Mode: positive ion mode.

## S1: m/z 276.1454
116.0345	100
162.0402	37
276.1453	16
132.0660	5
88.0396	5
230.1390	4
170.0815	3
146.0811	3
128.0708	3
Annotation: Ion C12H22NO6+, likely [M+H]+ of C12H21NO6; structure open. Likely class: Carboxylic acids and derivatives. Confidence 0.90. Retention 110 s.
Peak formulas, by exact mass: m/z 88.0396 C3H6NO2+ (C9H16O4 lost); m/z 116.0345 C4H6NO3+ (C8H16O3 lost); m/z 132.0660 C5H10NO3+ (C7H12O3 lost); m/z 162.0402 C5H8NO5+ (C7H14O lost); m/z 276.1453 precursor

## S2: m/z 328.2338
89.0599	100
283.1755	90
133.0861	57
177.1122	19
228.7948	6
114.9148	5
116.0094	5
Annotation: Tentatively CCOCCOCCOCCOCCOCCOCCO (C14H30O7, [M+NH4]+). Likely class: Organooxygen compounds. Confidence 0.63. Retention 58 s.
Ranked candidates for C14H30O7 [M+NH4]+: CCOCCOCCOCCOCCOCCOCCO (63%); not listed (37%)
Peak formulas, by exact mass: m/z 89.0599 C4H9O2+; m/z 133.0861 C6H13O3+ (C8H21NO4 lost); m/z 177.1122 C8H17O4+ (C6H17NO3 lost); m/z 283.1755 C12H27O7+ (C2H7N lost)

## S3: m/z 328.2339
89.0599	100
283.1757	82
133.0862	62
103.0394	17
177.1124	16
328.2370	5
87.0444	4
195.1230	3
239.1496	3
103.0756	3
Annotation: Tentatively CCOCCOCCOCCOCCOCCOCCO (C14H30O7, [M+NH4]+). Likely class: Organooxygen compounds. Confidence 0.62. Retention 107 s.
Ranked candidates for C14H30O7 [M+NH4]+: CCOCCOCCOCCOCCOCCOCCO (62%); not listed (38%)
Peak formulas, by exact mass: m/z 89.0599 C4H9O2+; m/z 103.0394 C4H7O3+; m/z 133.0862 C6H13O3+ (C8H21NO4 lost); m/z 177.1124 C8H17O4+ (C6H17NO3 lost); m/z 283.1757 C12H27O7+ (C2H7N lost); m/z 328.2370 precursor

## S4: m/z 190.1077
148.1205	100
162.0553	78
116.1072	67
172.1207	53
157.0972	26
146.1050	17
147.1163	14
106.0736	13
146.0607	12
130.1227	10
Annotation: Tentative composition C8H16NO4+. A better scan would help confirm this. Retention 67 s.

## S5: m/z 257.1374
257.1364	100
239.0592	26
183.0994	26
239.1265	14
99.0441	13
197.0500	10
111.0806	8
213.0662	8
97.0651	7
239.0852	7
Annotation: Tentative composition C11H22NaO5+. Confidence 0.71. Retention 91 s.
Peak formulas, by exact mass: m/z 97.0651 C6H9O+ (C5H13NaO4 lost); m/z 99.0441 C5H7O2+ (C6H15NaO3 lost); m/z 111.0806 C7H11O+ (C4H11NaO4 lost); m/z 183.0994 C8H16NaO3+ (C3H6O2 lost); m/z 239.1265 C11H20NaO4+ (H2O lost); m/z 257.1364 precursor

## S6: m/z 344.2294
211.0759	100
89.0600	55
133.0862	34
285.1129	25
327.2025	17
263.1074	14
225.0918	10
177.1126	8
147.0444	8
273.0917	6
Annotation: Composition C14H34NO8+; not identified further. A better scan would help confirm this. Retention 108 s.

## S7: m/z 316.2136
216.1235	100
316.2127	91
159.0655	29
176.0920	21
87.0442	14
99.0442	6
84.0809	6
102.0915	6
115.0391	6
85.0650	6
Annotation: Tentatively COC(=O)CCC(=O)OCCN1C(C)(C)CC(O)CC1(C)C (C16H29NO5, [M+H]+). Confidence 0.65. Retention 90 s.
Ranked candidates for C16H29NO5 [M+H]+: COC(=O)CCC(=O)OCCN1C(C)(C)CC(O)CC1(C)C (65%); C=C(CC(=O)OC)OOCCN1C(C)(C)CC(O)CC1(C)C (6%); COC(=O)CCC(=O)OCCN1C(C)(C)CCC(O)C1(C)C (3%); not listed (26%)
Peak formulas, by exact mass: m/z 84.0809 C5H10N+; m/z 85.0650 C5H9O+; m/z 87.0442 C4H7O2+; m/z 99.0442 C5H7O2+; m/z 102.0915 C5H12NO+; m/z 115.0391 C5H7O3+; m/z 159.0655 C7H11O4+ (C9H19NO lost); m/z 176.0920 C7H14NO4+ (C9H16O lost); m/z 216.1235 C10H18NO4+ (C6H12O lost); m/z 316.2127 precursor

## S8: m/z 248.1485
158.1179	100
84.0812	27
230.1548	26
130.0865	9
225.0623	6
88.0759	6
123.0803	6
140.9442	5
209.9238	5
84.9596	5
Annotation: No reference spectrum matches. Formula: undetermined. By mass alone: 158.1179 C8H16NO2+, 130.0865 C6H12NO2+, 88.0759 C4H10NO+, 84.0812 C5H10N+. Possible markers: 84.0812 (lysine or pipecolate immonium). Retention 54 s.

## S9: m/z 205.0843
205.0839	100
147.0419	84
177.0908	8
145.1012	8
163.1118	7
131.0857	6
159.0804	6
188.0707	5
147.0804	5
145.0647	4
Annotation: Tentative composition C10H14NaO3+. Confidence 0.73. Retention 74 s.
Ranked candidates for C10H14O3 [M+Na]+: 2,2,6-trimethyl-7,7a-dihydro-3aH-1,3-benzodioxol-4-one, CC1=CC(=O)C2OC(C)(C)OC2C1 (9%); 2,2-dimethyl-4,4a,8,8a-tetrahydro-1,3-benzodioxin-5-one, CC1(C)OCC2C(=O)C=CCC2O1 (7%); 5-[(4S)-2,2-dimethyl-1,3-dioxolan-4-yl]penta-2,4-dienal, CC1(C)OCC(C=CC=CC=O)O1 (6%); 2,2,3a-trimethyl-4,7a-dihydro-1,3-benzodioxol-5-one, CC1(C)OC2C=CC(=O)CC2(C)O1 (4%); 2,2,7a-trimethyl-3a,4-dihydro-1,3-benzodioxol-5-one, CC1(C)OC2CC(=O)C=CC2(C)O1 (3%); not listed (71%)
Peak formulas, by exact mass: m/z 131.0857 C10H11+ (H3NaO3 lost); m/z 145.0647 C10H9O+ (H5NaO2 lost); m/z 147.0419 C7H8NaO2+ (C3H6O lost); m/z 147.0804 C10H11O+ (H3NaO2 lost); m/z 205.0839 precursor

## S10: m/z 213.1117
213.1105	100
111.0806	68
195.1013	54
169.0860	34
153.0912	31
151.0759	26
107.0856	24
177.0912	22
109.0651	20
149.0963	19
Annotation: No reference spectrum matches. Formula: undetermined. Neutral losses: H2O to 195.1013, 2 H2O to 177.0912, C2H4O2 to 153.0912, CH2O2 + H2O to 149.0963. By mass alone: 151.0759 C9H11O2+, 149.0963 C10H13O+, 111.0806 C7H11O+, 109.0651 C7H9O+, 107.0856 C8H11+. Retention 67 s.

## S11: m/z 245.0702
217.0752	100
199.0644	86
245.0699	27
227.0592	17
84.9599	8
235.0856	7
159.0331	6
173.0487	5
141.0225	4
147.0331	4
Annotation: Reads as metal adduct ion. Confidence 0.85. Retention 55 s.

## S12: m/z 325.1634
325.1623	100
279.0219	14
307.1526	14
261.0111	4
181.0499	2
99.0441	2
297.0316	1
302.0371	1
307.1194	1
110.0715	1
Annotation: Ion C15H26NaO6+, likely [M+Na]+ of C15H26O6; structure open. Retention 114 s.

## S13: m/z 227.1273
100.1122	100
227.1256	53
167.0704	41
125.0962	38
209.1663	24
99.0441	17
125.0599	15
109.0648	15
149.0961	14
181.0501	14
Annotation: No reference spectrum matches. Formula: undetermined. By mass alone: 149.0961 C10H13O+, 125.0962 C8H13O+, 125.0599 C7H9O2+, 109.0648 C7H9O+, 99.0441 C5H7O2+. Retention 97 s.

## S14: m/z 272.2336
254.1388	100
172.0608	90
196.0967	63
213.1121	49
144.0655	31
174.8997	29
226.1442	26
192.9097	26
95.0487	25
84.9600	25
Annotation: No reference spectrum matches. Formula: undetermined. Retention 71 s.

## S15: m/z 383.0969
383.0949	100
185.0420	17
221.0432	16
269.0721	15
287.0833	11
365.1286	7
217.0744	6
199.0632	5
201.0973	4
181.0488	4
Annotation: Composition C15H20NaO10+; not identified further. A better scan would help confirm this. Retention 55 s.

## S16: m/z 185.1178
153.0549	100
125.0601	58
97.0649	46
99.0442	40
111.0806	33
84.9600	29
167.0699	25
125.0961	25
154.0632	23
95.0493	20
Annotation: Ion C10H17O3+, likely [M+H]+ of C10H16O3; structure open. Confidence 0.85. Retention 70 s.
Peak formulas, by exact mass: m/z 95.0493 C6H7O+ (C4H10O2 lost); m/z 97.0649 C6H9O+ (C4H8O2 lost); m/z 99.0442 C5H7O2+ (C5H10O lost); m/z 111.0806 C7H11O+ (C3H6O2 lost); m/z 125.0601 C7H9O2+ (C3H8O lost); m/z 125.0961 C8H13O+ (C2H4O2 lost)

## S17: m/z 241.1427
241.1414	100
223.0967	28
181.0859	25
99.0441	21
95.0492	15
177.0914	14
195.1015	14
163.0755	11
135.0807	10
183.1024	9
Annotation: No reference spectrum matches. Formula: undetermined. Neutral losses: C2H6O to 195.1015. By mass alone: 135.0807 C9H11O+, 99.0441 C5H7O2+, 95.0492 C6H7O+. Retention 98 s.

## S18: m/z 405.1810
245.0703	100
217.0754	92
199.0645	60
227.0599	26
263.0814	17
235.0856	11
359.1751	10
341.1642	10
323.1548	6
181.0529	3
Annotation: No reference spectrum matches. Tentative formulas, best first: C16H29N4O6S+, score 0.47. Retention 54 s.

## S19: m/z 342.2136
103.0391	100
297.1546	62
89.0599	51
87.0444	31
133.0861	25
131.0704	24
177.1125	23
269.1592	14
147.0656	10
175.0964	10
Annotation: Tentatively CCOC(=O)COCCOCCOCCOCCOCCO or a related isomer (C14H28O8, [M+NH4]+). Confidence 0.51. Retention 96 s.
Ranked candidates for C14H28O8 [M+NH4]+: CCOC(=O)COCCOCCOCCOCCOCCO (42%); not listed (58%)
Peak formulas, by exact mass: m/z 87.0444 C4H7O2+; m/z 89.0599 C4H9O2+; m/z 103.0391 C4H7O3+; m/z 131.0704 C6H11O3+; m/z 133.0861 C6H13O3+; m/z 147.0656 C6H11O4+ (C8H21NO4 lost); m/z 175.0964 C8H15O4+ (C6H17NO4 lost); m/z 177.1125 C8H17O4+ (C6H15NO4 lost); m/z 269.1592 C11H25O7+ (C3H7NO lost); m/z 297.1546 C12H25O8+ (C2H7N lost)

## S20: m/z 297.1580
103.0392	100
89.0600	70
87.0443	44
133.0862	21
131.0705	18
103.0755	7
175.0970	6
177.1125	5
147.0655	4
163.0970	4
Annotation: Probably not a sample metabolite as such: magnesium adduct ion, MgC17H23NO2+. Confidence 0.78. Retention 109 s.

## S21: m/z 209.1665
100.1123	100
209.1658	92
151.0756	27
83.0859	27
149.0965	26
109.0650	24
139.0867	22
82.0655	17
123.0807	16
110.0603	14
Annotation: Ion C12H21N2O+, likely [M+H]+ of C12H20N2O; structure open. Confidence 0.83. Retention 75 s.
Peak formulas, by exact mass: m/z 82.0655 C5H8N+ (C7H13NO lost); m/z 83.0859 C6H11+ (C6H10N2O lost); m/z 100.1123 C6H14N+ (C6H7NO lost); m/z 109.0650 C7H9O+ (C5H12N2 lost); m/z 110.0603 C6H8NO+ (C6H13N lost); m/z 123.0807 C8H11O+ (C4H10N2 lost); m/z 139.0867 C7H11N2O+ (C5H10 lost); m/z 149.0965 C10H13O+ (C2H8N2 lost); m/z 209.1658 precursor

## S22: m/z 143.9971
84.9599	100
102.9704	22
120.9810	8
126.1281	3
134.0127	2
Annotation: Reads as inorganic or metal-containing ion. Confidence 0.80. Retention 88 s.

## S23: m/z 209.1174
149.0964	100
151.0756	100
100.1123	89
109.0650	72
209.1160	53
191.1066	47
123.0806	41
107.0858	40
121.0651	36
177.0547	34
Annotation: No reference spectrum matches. Formula: undetermined. Neutral losses: H2O to 191.1066, C2H4O2 to 149.0964. By mass alone: 149.0964 C10H13O+, 123.0806 C8H11O+, 121.0651 C8H9O+, 109.0650 C7H9O+, 107.0858 C8H11+, 100.1123 C6H14N+. Retention 80 s.

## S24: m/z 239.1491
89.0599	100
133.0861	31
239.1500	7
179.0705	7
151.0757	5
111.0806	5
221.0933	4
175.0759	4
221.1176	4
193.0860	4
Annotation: Tentatively pentaethylene glycol, OCCOCCOCCOCCOCCO or a related isomer (C10H22O6, [M+H]+). Confidence 0.58. Retention 65 s.
Ranked candidates for C10H22O6 [M+H]+: pentaethylene glycol, OCCOCCOCCOCCOCCO (43%); not listed (57%)
Peak formulas, by exact mass: m/z 89.0599 C4H9O2+ (C6H14O4 lost); m/z 111.0806 C7H11O+ (C3H12O5 lost); m/z 133.0861 C6H13O3+ (C4H10O3 lost); m/z 151.0757 C9H11O2+ (CH12O4 lost); m/z 239.1500 precursor

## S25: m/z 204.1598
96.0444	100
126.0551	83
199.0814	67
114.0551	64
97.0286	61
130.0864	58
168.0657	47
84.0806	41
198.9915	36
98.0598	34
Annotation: Composition C10H22NO3+; not identified further. Retention 63 s.

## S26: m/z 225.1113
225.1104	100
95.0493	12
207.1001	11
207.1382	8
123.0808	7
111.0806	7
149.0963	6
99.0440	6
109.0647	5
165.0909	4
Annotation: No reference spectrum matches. Formula: undetermined. Neutral losses: H2O to 207.1001, C2H4O2 to 165.0909. By mass alone: 149.0963 C10H13O+, 123.0808 C8H11O+, 111.0806 C7H11O+, 109.0647 C7H9O+, 99.0440 C5H7O2+, 95.0493 C6H7O+. Retention 88 s.

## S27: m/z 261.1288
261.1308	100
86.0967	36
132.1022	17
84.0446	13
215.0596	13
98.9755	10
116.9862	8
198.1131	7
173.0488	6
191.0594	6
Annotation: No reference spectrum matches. Formula: undetermined. By mass alone: 132.1022 C6H14NO2+, 86.0967 C5H12N+, 84.0446 C4H6NO+. Possible markers: 86.0967 (leucine or isoleucine immonium), 84.0446 (glutamate or glutamine fragment). Retention 63 s.

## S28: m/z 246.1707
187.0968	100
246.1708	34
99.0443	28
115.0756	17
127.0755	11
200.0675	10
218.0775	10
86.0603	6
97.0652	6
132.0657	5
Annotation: Ion C12H24NO4+, likely [M]+ of C12H24NO4; structure open. Likely class: Organonitrogen compounds. Confidence 0.88. Retention 61 s.
Peak formulas, by exact mass: m/z 86.0603 C4H8NO+ (C8H16O3 lost); m/z 97.0652 C6H9O+ (C6H15NO3 lost); m/z 99.0443 C5H7O2+ (C7H17NO2 lost); m/z 115.0756 C6H11O2+ (C6H13NO2 lost); m/z 127.0755 C7H11O2+ (C5H13NO2 lost); m/z 132.0657 C5H10NO3+ (C7H14O lost); m/z 187.0968 C9H15O4+ (C3H9N lost); m/z 246.1708 precursor

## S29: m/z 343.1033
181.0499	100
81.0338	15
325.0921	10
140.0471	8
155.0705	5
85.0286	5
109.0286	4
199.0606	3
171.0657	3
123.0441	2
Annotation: Tentatively COc1cc(C(=O)OCC2OC(O)C(O)C(O)C2O)cc(OC)c1O or a related isomer (C15H20O10, [M+H-H2O]+). Likely class: Tannins. Confidence 0.59. Retention 99 s.
Ranked candidates for C15H20O10 [M+H-H2O]+: COc1cc(C(=O)OCC2OC(O)C(O)C(O)C2O)cc(OC)c1O (59%); Benzoic acid + 1O, 2MeO, O-Hex, COc1cc(C(=O)OC2OC(CO)C(O)C(O)C2O)cc(OC)c1O (5%); not listed (36%)
Peak formulas, by exact mass: m/z 81.0338 C5H5O+; m/z 85.0286 C4H5O2+; m/z 109.0286 C6H5O2+; m/z 155.0705 C8H11O3+ (C7H8O6 lost); m/z 181.0499 C9H9O4+ (C6H10O5 lost); m/z 325.0921 C15H17O8+ (H2O lost)

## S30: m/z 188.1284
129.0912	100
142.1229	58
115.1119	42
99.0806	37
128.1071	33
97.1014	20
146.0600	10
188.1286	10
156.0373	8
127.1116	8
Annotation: Tentatively 2-amino-4-oxononanoic acid, CCCCCC(=O)CC(N)C(=O)O (C9H17NO3, [M+H]+). Likely class: Carboxylic acids and derivatives. Confidence 0.51. Retention 96 s.
Ranked candidates for C9H17NO3 [M+H]+: 2-amino-4-oxononanoic acid, CCCCCC(=O)CC(N)C(=O)O (51%); not listed (49%)
Peak formulas, by exact mass: m/z 97.1014 C7H13+ (C2H5NO3 lost); m/z 99.0806 C6H11O+ (C3H7NO2 lost); m/z 115.1119 C7H15O+ (C2H3NO2 lost); m/z 127.1116 C8H15O+ (CH3NO2 lost); m/z 128.1071 C7H14NO+ (C2H4O2 lost); m/z 129.0912 C7H13O2+ (C2H5NO lost); m/z 142.1229 C8H16NO+ (CH2O2 lost); m/z 188.1286 precursor

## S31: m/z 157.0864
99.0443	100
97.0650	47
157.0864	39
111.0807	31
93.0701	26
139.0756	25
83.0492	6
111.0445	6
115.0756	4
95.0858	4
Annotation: Composition C8H13O3+; not identified further. A better scan would help confirm this. Confidence 0.94. Retention 67 s.
Peak formulas, by exact mass: m/z 83.0492 C5H7O+ (C3H6O2 lost); m/z 93.0701 C7H9+ (CH2O2 + H2O lost); m/z 97.0650 C6H9O+ (C2H4O2 lost); m/z 99.0443 C5H7O2+ (C3H6O lost); m/z 111.0445 C6H7O2+ (C2H6O lost); m/z 111.0807 C7H11O+ (CH2O2 lost); m/z 115.0756 C6H11O2+ (C2H2O lost); m/z 139.0756 C8H11O2+ (H2O lost); m/z 157.0864 precursor

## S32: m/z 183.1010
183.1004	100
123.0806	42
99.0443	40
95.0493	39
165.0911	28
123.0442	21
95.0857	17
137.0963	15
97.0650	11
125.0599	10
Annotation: Ion C10H15O3+, likely [M+H]+ of C10H14O3; structure open. Confidence 0.85. Retention 63 s.
Peak formulas, by exact mass: m/z 95.0493 C6H7O+ (C4H8O2 lost); m/z 95.0857 C7H11+ (C3H4O3 lost); m/z 97.0650 C6H9O+ (C4H6O2 lost); m/z 99.0443 C5H7O2+ (C5H8O lost); m/z 123.0442 C7H7O2+ (C3H8O lost); m/z 123.0806 C8H11O+ (C2H4O2 lost); m/z 125.0599 C7H9O2+ (C3H6O lost); m/z 137.0963 C9H13O+ (CH2O2 lost); m/z 165.0911 C10H13O2+ (H2O lost); m/z 183.1004 precursor

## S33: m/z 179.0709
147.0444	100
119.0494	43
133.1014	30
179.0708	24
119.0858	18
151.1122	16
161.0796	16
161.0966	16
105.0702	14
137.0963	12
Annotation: Tentatively Methyl 4-hydroxycinnamate, COC(=O)C=Cc1ccc(O)cc1 or a related isomer (C10H10O3, [M+H]+). Confidence 0.54. Retention 110 s.
Ranked candidates for C10H10O3 [M+H]+: Methyl 4-hydroxycinnamate, COC(=O)C=Cc1ccc(O)cc1 (34%); Coniferyl aldehyde, COc1cc(C=CC=O)ccc1O (7%); not listed (59%)
Peak formulas, by exact mass: m/z 105.0702 C8H9+ (C2H2O3 lost); m/z 119.0494 C8H7O+ (C2H4O2 lost); m/z 147.0444 C9H7O2+ (CH4O lost); m/z 179.0708 precursor

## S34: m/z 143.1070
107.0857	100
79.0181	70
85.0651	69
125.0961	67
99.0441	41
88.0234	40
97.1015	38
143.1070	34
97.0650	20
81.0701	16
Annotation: Ion C8H15O2+, likely [M+H]+ of C8H14O2; structure open. Confidence 0.88. Retention 91 s.
Ranked candidates for C8H14O2 [M+H]+: octane-2,7-dione, CC(=O)CCCCC(C)=O (8%); 3-methylheptane-2,6-dione, CC(=O)CCC(C)C(C)=O (4%); 2-methyl-6-oxoheptanal, CC(=O)CCCC(C)C=O (3%); not listed (85%)
Peak formulas, by exact mass: m/z 81.0701 C6H9+ (C2H6O2 lost); m/z 85.0651 C5H9O+ (C3H6O lost); m/z 97.0650 C6H9O+ (C2H6O lost); m/z 97.1015 C7H13+ (CH2O2 lost); m/z 99.0441 C5H7O2+ (C3H8 lost); m/z 107.0857 C8H11+ (2 H2O lost); m/z 125.0961 C8H13O+ (H2O lost); m/z 143.1070 precursor

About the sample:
Source given for the study: Homo sapiens
Instrument: Q Exactive
Preparation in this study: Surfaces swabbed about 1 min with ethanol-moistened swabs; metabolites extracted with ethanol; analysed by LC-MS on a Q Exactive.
Material: surface swab
Setting: house
Extract: ethanol
Dataset: Homechem LCMS data
